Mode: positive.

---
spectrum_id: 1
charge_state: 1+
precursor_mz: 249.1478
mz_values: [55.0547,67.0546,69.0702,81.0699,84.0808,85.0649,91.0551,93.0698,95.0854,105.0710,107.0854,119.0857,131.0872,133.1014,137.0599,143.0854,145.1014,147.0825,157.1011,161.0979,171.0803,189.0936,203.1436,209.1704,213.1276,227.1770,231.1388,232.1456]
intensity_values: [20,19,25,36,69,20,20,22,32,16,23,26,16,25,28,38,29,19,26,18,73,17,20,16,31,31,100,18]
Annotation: Neutral losses: 2 H2O to 213.1276, CH2O2 to 203.1436. Low-mass fragments fit 157.1011 C12H13+, 145.1014 C11H13+, 143.0854 C11H11+, 133.1014 C10H13+, 119.0857 C9H11+, 107.0854 C8H11+, 105.0710 C8H9+, 95.0854 C7H11+, 93.0698 C7H9+, 91.0551 C7H7+, 84.0808 C5H10N+, 81.0699 C6H9+, 69.0702 C5H9+, 67.0546 C5H7+, 55.0547 C4H7+. Retention time: 3.5 min.

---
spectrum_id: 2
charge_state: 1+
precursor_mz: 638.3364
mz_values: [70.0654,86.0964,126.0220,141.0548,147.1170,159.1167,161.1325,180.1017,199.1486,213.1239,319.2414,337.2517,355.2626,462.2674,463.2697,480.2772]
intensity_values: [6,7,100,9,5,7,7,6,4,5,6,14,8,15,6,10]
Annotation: Low-mass fragments fit 161.1325 C12H17+, 159.1167 C12H15+, 86.0964 C5H12N+, 70.0654 C4H8N+. Retention time: 3.5 min.

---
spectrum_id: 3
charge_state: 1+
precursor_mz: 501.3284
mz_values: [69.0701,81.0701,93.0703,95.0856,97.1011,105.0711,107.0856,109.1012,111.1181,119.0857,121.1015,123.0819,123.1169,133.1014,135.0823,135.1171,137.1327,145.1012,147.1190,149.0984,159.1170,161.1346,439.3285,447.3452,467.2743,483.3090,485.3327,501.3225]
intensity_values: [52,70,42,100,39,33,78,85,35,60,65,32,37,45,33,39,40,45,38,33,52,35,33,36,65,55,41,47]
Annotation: Low-mass fragments fit 159.1170 C12H15+, 145.1012 C11H13+, 137.1327 C10H17+, 135.1171 C10H15+, 133.1014 C10H13+, 123.1169 C9H15+, 121.1015 C9H13+, 119.0857 C9H11+, 109.1012 C8H13+, 107.0856 C8H11+, 97.1011 C7H13+, 95.0856 C7H11+, 93.0703 C7H9+, 81.0701 C6H9+, 69.0701 C5H9+. Retention time: 4.6 min.

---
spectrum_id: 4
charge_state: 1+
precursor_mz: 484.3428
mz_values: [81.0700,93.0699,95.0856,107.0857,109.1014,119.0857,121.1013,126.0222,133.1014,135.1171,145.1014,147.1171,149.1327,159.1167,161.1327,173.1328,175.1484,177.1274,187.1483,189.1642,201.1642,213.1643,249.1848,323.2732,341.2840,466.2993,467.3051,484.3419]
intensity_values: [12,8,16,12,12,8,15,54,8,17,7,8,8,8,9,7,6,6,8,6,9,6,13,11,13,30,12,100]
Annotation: Low-mass fragments fit 173.1328 C13H17+, 161.1327 C12H17+, 159.1167 C12H15+, 149.1327 C11H17+, 147.1171 C11H15+, 145.1014 C11H13+, 135.1171 C10H15+, 133.1014 C10H13+, 121.1013 C9H13+, 119.0857 C9H11+, 109.1014 C8H13+, 107.0857 C8H11+, 95.0856 C7H11+, 93.0699 C7H9+, 81.0700 C6H9+. Retention time: 4.7 min.

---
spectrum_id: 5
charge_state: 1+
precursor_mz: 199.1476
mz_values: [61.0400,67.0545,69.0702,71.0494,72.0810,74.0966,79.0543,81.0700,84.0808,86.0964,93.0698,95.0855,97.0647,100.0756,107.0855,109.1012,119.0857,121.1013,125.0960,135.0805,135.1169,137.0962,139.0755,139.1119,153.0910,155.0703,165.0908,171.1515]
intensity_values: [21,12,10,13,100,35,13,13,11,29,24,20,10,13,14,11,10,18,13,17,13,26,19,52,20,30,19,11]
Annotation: Neutral losses: C6H6 to 121.1013. Low-mass fragments fit 135.1169 C10H15+, 121.1013 C9H13+, 119.0857 C9H11+, 109.1012 C8H13+, 107.0855 C8H11+, 95.0855 C7H11+, 93.0698 C7H9+, 81.0700 C6H9+, 79.0543 C6H7+, 69.0702 C5H9+, 67.0545 C5H7+. Retention time: 2.2 min.

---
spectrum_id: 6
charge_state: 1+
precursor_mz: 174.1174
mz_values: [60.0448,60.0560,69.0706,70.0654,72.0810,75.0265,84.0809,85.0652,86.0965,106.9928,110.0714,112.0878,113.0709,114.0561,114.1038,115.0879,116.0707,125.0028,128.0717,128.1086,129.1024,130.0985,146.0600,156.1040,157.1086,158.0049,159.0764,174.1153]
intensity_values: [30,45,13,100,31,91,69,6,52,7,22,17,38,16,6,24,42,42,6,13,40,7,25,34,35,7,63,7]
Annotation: Not annotated. Retention time: 1.5 min.

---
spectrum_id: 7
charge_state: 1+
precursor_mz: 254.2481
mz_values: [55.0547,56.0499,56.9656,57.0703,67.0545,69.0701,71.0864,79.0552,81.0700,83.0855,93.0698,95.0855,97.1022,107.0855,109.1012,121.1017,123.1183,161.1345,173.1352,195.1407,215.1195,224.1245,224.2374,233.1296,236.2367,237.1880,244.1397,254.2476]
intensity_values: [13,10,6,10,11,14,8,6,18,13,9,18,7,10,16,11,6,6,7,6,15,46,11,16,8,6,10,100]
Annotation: Best ion formula, uncertain: C16H32NO+. Confidence 0.78. Retention time: 4.6 min.
Annotated peaks: 55.0547 C4H7+; 56.0499 C3H6N+; 57.0703 C4H9+; 67.0545 C5H7+; 69.0701 C5H9+; 71.0864 C5H11+; 79.0552 C6H7+; 81.0700 C6H9+; 83.0855 C6H11+; 93.0698 C7H9+; 95.0855 C7H11+; 97.1022 C7H13+; 107.0855 C8H11+; 109.1012 C8H13+; 121.1017 C9H13+; 224.2374 C15H30N+ (CH2O lost); 236.2367 C16H30N+ (H2O lost); 254.2476 precursor

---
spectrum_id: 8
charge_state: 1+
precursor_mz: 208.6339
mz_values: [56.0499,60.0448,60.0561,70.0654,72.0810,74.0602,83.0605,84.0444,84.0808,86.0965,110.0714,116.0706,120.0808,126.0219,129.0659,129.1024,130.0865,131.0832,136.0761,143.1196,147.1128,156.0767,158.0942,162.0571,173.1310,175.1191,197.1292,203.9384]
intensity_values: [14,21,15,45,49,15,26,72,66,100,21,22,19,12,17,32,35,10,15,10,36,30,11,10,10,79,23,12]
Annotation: Not annotated. Retention time: 0.9 min.

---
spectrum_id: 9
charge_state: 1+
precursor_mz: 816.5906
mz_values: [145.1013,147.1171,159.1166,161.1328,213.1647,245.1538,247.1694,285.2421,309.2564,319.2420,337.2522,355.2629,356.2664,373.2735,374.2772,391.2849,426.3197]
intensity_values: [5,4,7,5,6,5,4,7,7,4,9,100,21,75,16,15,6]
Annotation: Low-mass fragments fit 161.1328 C12H17+, 159.1166 C12H15+, 145.1013 C11H13+. Retention time: 4.9 min.

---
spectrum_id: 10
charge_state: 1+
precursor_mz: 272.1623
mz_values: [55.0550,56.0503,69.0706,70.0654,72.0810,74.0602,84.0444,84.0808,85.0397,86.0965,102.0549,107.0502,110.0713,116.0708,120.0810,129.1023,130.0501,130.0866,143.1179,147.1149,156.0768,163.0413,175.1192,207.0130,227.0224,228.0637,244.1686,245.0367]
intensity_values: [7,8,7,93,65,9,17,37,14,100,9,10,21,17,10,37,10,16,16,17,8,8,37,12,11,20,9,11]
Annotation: Low-mass fragments fit 130.0501 C5H8NO3+, 120.0810 C8H10N+, 116.0708 C5H10NO2+, 107.0502 C7H7O+, 102.0549 C4H8NO2+, 86.0965 C5H12N+, 85.0397 C3H5N2O+, 84.0808 C5H10N+, 84.0444 C4H6NO+, 74.0602 C3H8NO+, 72.0810 C4H10N+, 70.0654 C4H8N+, 69.0706 C5H9+, 56.0503 C3H6N+, 55.0550 C4H7+. Retention time: 1.6 min.

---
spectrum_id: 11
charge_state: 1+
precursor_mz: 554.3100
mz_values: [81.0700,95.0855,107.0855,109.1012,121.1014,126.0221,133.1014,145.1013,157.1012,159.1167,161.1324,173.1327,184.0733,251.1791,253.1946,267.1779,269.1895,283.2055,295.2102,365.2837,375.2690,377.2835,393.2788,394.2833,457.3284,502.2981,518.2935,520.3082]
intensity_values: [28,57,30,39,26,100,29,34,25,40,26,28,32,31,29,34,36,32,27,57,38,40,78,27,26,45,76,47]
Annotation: Low-mass fragments fit 173.1327 C13H17+, 161.1324 C12H17+, 159.1167 C12H15+, 157.1012 C12H13+, 145.1013 C11H13+, 133.1014 C10H13+, 121.1014 C9H13+, 109.1012 C8H13+, 107.0855 C8H11+, 95.0855 C7H11+, 81.0700 C6H9+. Ranked ion formulas (unconfirmed): C27H49NNaO7S+ (score 0.11, explains 100%). Retention time: 3.9 min.

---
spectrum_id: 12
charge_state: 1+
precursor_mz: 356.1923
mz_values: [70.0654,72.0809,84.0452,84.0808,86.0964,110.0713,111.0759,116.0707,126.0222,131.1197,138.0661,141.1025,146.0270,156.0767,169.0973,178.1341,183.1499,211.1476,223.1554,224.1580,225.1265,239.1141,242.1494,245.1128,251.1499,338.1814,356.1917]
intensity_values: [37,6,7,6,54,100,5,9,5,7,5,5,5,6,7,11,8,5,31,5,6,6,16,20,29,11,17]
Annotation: [M+H]+ of C15H25N5O5; a weak lead is CCC(C)C(NC(=O)C(N)Cc1cnc[nH]1)C(=O)NC(CO)C(=O)O or something close to it. Likely class: Polypeptides. Confidence 0.50. Retention time: 0.9 min.
Annotated peaks: 70.0654 C4H8N+; 72.0809 C4H10N+; 84.0452 C4H6NO+; 84.0808 C5H10N+; 86.0964 C5H12N+; 110.0713 C5H8N3+; 116.0707 C5H10NO2+; 138.0661 C6H8N3O+; 141.1025 C7H13N2O+; 156.0767 C6H10N3O2+; 169.0973 C8H13N2O2+; 178.1341 C10H16N3+; 183.1499 C10H19N2O+; 239.1141 C10H15N4O3+; 242.1494 C11H20N3O3+; 245.1128 C10H17N2O5+; 251.1499 C12H19N4O2+; 338.1814 C15H24N5O4+ (H2O lost); 356.1917 precursor

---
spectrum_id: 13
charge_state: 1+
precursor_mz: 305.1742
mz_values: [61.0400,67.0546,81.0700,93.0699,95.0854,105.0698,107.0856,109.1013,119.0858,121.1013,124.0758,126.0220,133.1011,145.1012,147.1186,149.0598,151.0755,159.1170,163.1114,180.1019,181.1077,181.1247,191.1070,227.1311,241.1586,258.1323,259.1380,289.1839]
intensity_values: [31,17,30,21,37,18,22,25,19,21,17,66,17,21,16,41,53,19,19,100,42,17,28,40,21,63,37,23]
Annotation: Best ion formula, uncertain: C18H25O4+. Retention time: 3.1 min.

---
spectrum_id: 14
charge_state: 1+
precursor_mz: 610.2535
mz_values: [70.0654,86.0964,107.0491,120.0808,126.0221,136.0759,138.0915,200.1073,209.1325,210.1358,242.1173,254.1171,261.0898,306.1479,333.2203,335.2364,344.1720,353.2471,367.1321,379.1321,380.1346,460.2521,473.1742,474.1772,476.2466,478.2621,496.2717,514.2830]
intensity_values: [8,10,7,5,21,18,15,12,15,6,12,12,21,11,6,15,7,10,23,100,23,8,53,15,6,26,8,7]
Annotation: Best ion formula, uncertain: C26H45N2O10S2+. The selected precursor is its M+1 isotope peak. Confidence 0.66. Retention time: 3.0 min.

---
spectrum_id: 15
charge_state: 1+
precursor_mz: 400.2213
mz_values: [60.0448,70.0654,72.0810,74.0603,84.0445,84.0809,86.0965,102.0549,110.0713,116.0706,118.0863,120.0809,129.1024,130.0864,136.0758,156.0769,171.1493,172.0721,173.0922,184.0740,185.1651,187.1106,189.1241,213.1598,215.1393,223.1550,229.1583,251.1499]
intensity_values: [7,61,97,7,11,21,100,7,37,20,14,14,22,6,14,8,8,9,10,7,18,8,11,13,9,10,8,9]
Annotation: Low-mass fragments fit 120.0809 C8H10N+, 118.0863 C5H12NO2+, 116.0706 C5H10NO2+, 102.0549 C4H8NO2+, 86.0965 C5H12N+, 84.0809 C5H10N+, 84.0445 C4H6NO+, 74.0603 C3H8NO+, 72.0810 C4H10N+, 70.0654 C4H8N+, 60.0448 C2H6NO+. Retention time: 1.9 min.

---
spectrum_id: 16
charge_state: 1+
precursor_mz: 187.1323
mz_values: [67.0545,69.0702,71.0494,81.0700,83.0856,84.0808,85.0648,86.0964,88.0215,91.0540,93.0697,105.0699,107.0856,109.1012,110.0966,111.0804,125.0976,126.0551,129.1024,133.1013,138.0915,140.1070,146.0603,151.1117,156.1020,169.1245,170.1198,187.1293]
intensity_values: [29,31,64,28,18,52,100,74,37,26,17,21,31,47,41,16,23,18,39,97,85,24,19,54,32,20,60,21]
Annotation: Neutral losses: 2 H2O to 151.1117, 3 H2O to 133.1013. Low-mass fragments fit 110.0966 C7H12N+, 109.1012 C8H13+, 83.0856 C6H11+, 81.0700 C6H9+, 69.0702 C5H9+, 67.0545 C5H7+. Retention time: 2.2 min.

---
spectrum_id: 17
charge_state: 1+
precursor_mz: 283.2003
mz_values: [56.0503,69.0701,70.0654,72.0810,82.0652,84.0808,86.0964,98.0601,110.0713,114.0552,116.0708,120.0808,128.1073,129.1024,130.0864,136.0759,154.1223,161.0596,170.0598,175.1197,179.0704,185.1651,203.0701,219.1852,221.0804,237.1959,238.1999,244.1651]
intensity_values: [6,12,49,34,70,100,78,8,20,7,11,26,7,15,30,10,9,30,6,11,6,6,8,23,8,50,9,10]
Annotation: Neutral losses: CH2O2 to 237.1959, CH2O2 + H2O to 219.1852. Ranked ion formulas (unconfirmed): C15H27N2O3+ (score 0.69, explains 84%). The first would be C15H26N2O3 as [M+H]+. Under C15H27N2O3+: peaks explained: 237.1959 C14H25N2O+, 219.1852 C14H23N2+, 185.1651 C10H21N2O+, 154.1223 C9H16NO+, 136.0759 C8H10NO+, 130.0864 C6H12NO2+, 129.1024 C6H13N2O+, 128.1073 C7H14NO+, 120.0808 C8H10N+, 116.0708 C5H10NO2+, 114.0552 C5H8NO2+, 98.0601 C5H8NO+, 86.0964 C5H12N+, 84.0808 C5H10N+, 82.0652 C5H8N+, 72.0810 C4H10N+, 70.0654 C4H8N+, 69.0701 C5H9+, 56.0503 C3H6N+. Retention time: 2.2 min.

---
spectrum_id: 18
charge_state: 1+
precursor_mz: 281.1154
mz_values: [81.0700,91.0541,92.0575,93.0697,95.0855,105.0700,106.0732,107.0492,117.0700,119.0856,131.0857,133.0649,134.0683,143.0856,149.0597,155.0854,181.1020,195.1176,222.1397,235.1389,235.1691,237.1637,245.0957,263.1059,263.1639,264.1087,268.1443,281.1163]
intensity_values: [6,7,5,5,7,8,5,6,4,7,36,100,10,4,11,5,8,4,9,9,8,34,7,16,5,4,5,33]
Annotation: Best ion formula, uncertain: C18H17O3+. Confidence 0.80. Retention time: 3.8 min.
Annotated peaks: 81.0700 C6H9+; 91.0541 C7H7+; 93.0697 C7H9+; 95.0855 C7H11+; 105.0700 C8H9+; 107.0492 C7H7O+; 117.0700 C9H9+; 119.0856 C9H11+; 131.0857 C10H11+; 133.0649 C9H9O+; 143.0856 C11H11+; 149.0597 C9H9O2+; 155.0854 C12H11+; 181.1020 C14H13+; 195.1176 C15H15+ (C3H2O3 lost); 245.0957 C18H13O+ (2 H2O lost); 263.1059 C18H15O2+ (H2O lost); 281.1163 precursor

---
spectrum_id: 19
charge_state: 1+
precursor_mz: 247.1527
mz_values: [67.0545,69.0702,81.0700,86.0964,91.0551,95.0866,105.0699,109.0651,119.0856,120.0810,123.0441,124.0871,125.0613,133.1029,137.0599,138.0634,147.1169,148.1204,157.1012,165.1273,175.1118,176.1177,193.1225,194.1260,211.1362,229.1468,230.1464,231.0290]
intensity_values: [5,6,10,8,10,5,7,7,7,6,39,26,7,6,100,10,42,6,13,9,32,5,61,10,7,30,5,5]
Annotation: Best ion formula, uncertain: C12H23O5+. Confidence 0.55. Retention time: 2.7 min.
Ranked candidates for C12H22O5 [M+H]+: 8% 6-hydroxydodecanedioic acid, O=C(O)CCCCCC(O)CCCCC(=O)O; 7% 5-hydroxydodecanedioic acid, O=C(O)CCCCCCC(O)CCCC(=O)O; 85% none of these
Annotated peaks: 67.0545 C5H7+; 69.0702 C5H9+; 81.0700 C6H9+; 91.0551 C7H7+; 95.0866 C7H11+; 105.0699 C8H9+; 109.0651 C7H9O+; 119.0856 C9H11+; 123.0441 C7H7O2+; 147.1169 C11H15+; 157.1012 C12H13+ (H10O5 lost); 165.1273 C11H17O+ (CH6O4 lost); 175.1118 C12H15O+ (H8O4 lost); 193.1225 C12H17O2+ (3 H2O lost)

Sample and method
Source: Mus musculus
Instrument: Q-Exactive
Preparation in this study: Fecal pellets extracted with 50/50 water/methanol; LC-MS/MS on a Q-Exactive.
This injection: setting: In chamber; dose: 6 weeks; extract: 50/50 water/methanol; medium: high-fat diet; material: feces; time: collection 11; latitude and longitude as deposited: 32.84 N, 117.26 W; treatment: intermittent hypoxia (IHH); genotype: LDLR knockout; cage: 6
Title: Mouse Fecal Metabolites
